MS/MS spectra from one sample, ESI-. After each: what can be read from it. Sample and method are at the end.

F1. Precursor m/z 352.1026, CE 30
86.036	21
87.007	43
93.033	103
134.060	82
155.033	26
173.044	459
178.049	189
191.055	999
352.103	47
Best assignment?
Tentatively Nc1ccc(C=CC(=O)OC2C(O)CC(O)(C(=O)O)CC2O)cc1O or a related isomer (C16H19NO8, [M-H]-). Likely class: Organooxygen compounds. RT = 443 s.
Fragment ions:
352.103 = C16H18NO8- precursor
191.055 = C7H11O6- (C9H7NO2 lost)
178.049 = C9H8NO3- (C7H10O5 lost)
173.044 = C7H9O5- (C9H9NO3 lost)
134.060 = C8H8NO-
93.033 = C6H5O-
87.007 = C3H3O3-
Candidates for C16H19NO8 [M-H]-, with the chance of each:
9% Nc1cc(C=CC(=O)OC2CC(O)(C(=O)O)CC(O)C2O)ccc1O
6% Nc1ccc(C=CC(=O)OC2C(O)CC(O)(C(=O)O)CC2O)cc1O
5% Nc1cc(C=CC(=O)OC2C(O)CC(O)(C(=O)O)CC2O)ccc1O
5% Nc1ccc(C=CC(=O)OC2CC(O)(C(=O)O)CC(O)C2O)cc1O
75% not listed

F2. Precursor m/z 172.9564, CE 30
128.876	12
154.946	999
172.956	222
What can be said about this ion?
Reads as inorganic or metal-containing ion. A better scan would help confirm this. RT = 440 s

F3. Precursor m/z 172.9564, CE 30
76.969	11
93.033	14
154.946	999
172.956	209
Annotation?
Reads as inorganic or metal-containing ion. A better scan would help confirm this. RT = 450 s

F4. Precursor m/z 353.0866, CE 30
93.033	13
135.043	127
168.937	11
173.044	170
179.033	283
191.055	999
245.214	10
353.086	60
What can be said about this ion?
[M-H]- of C16H18O9, probably Chlorogenic Acid, O=C(C=Cc1ccc(O)c(O)c1)OC1CC(O)(C(=O)O)CC(O)C1O. Likely class: Cinnamic acids and derivatives. RT = 459 s.
Fragment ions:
353.086 = C16H17O9- precursor
191.055 = C7H11O6- quinate
179.033 = C9H7O4- caffeate
173.044 = C7H9O5- (C9H8O4 lost)
135.043 = C8H7O2-
Candidates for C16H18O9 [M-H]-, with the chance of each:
84% Chlorogenic Acid, O=C(C=Cc1ccc(O)c(O)c1)OC1CC(O)(C(=O)O)CC(O)C1O
4% Cryptochlorogenic acid, O=C(C=Cc1ccc(O)c(O)c1)OC1C(O)CC(O)(C(=O)O)CC1O
12% not listed

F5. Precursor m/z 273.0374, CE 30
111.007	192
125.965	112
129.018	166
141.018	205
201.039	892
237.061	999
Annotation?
Ion C8H14ClO8-, likely [M+Cl]- of C8H14O8; structure open. RT = 451 s.
Fragment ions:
201.039 = C8H9O6- (H5ClO2 lost)
141.018 = C6H5O4- (C2H9ClO4 lost)
129.018 = C5H5O4- (C3H9ClO4 lost)
111.007 = C5H3O3- (C3H11ClO5 lost)
Candidates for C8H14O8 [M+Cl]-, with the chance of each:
6% 3,4,5-trihydroxy-6-(1,2,3-trihydroxypropyl)oxan-2-one, O=C1OC(C(O)C(O)CO)C(O)C(O)C1O
6% O=C1OC(C(O)C(O)C(O)CO)C(O)C1O
5% O=C(O)C(=O)CC(O)C(O)C(O)C(O)CO
5% 1,2,3,6,7,8-hexahydroxyoctane-4,5-dione, O=C(C(=O)C(O)C(O)CO)C(O)C(O)CO
5% 3-Deoxy-manno-oct-2-ulosonic acid, O=C(O)C1(O)CC(O)C(O)C(C(O)CO)O1
73% not listed

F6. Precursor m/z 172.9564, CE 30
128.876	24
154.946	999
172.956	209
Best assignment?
Reads as inorganic or metal-containing ion. A better scan would help confirm this. RT = 443 s

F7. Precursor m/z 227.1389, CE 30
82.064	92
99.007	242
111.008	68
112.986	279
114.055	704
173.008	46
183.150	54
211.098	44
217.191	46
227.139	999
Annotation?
Tentatively Leucylproline, CC(C)CC(N)C(=O)N1CCCC1C(=O)O or a related isomer (C11H20N2O3, [M-H]-). Likely class: Carboxylic acids and derivatives. RT = 442 s.
Fragment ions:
227.139 = C11H19N2O3- precursor
114.055 = C5H8NO2- (C6H11NO lost)
111.008 = C5H3O3- (C6H16N2 lost)
99.007 = C4H3O3- (C7H16N2 lost)
82.064 = C5H8N- (C6H11NO3 lost)
Candidates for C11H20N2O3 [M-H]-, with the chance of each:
51% Leucylproline, CC(C)CC(N)C(=O)N1CCCC1C(=O)O
20% H-Ile-Pro-OH, CCC(C)C(N)C(=O)N1CCCC1C(=O)O
29% not listed

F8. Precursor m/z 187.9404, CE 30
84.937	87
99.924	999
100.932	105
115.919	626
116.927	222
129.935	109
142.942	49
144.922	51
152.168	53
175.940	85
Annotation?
Reads as inorganic or metal-containing ion. RT = 443 s

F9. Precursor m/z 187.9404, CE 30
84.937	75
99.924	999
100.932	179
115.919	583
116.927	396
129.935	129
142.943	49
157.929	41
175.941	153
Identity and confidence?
Reads as inorganic or metal-containing ion. RT = 440 s

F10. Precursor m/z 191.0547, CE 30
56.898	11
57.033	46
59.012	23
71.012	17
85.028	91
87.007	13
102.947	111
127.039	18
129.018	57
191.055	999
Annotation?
Tentative composition C7H11O6-. RT = 439 s.
Fragment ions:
191.055 = C7H11O6- precursor
129.018 = C5H5O4- (C2H6O2 lost)
127.039 = C6H7O3- (CH2O2 + H2O lost)
87.007 = C3H3O3- (C4H8O3 lost)
85.028 = C4H5O2- (C3H6O4 lost)
71.012 = C3H3O2- (C4H8O4 lost)
59.012 = C2H3O2- (C5H8O4 lost)
57.033 = C3H5O- (C4H6O5 lost)

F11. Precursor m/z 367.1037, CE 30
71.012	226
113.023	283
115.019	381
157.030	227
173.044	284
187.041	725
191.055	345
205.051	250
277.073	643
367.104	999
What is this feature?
Mass differences fit C6H10O5 to 205.051, C6H12O6 to 187.041. By mass alone: 113.023 C5H5O3-, 71.012 C3H3O2-. Formula candidates: C14H23O9S-, score 0.35. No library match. RT = 460 s

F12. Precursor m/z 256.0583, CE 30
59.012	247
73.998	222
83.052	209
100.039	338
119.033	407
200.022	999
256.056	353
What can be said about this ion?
Tentative composition C8H15ClNO6-. RT = 441 s

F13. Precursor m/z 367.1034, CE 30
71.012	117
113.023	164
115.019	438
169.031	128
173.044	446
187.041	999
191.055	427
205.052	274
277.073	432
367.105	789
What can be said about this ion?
Mass differences fit C6H10O5 to 205.052, C6H12O6 to 187.041. By mass alone: 113.023 C5H5O3-, 71.012 C3H3O2-. No formula scored well. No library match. RT = 457 s

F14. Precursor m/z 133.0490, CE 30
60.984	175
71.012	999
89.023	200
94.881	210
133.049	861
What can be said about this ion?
The ion is C5H9O4-. A better scan would help confirm this. RT = 461 s.
Fragment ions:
133.049 = C5H9O4- precursor
89.023 = C3H5O3- (C2H4O lost)
71.012 = C3H3O2- (C2H6O2 lost)

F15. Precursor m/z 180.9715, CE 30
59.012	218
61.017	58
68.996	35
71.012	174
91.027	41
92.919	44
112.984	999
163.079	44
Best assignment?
Reads as inorganic or metal-containing ion. A better scan would help confirm this. RT = 458 s

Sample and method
Instrument: Thermo Q Exactive Plus Orbitrap
Study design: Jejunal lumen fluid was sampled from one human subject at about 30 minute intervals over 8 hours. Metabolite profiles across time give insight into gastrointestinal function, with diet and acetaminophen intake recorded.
Run type: pooled QC
Method: HILIC, negative mode
This injection: material: Jejunum
Project: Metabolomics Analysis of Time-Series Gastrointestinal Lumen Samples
